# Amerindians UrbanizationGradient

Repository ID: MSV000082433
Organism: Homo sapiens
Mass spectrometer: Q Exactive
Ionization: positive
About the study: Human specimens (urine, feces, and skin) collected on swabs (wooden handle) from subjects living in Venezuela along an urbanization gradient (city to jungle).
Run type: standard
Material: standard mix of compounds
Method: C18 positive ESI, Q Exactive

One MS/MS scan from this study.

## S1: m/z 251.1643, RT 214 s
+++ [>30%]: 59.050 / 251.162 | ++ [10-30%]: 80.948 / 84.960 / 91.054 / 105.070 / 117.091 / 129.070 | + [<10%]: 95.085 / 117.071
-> Formula candidates: C15H23O3+, score 0.58. Assuming C15H23O3+: peaks explained: 129.070 C10H9+, 117.091 C6H13O2+, 117.071 C9H9+, 105.070 C8H9+, 95.085 C7H11+, 91.054 C7H7+, 59.050 C3H7O+.
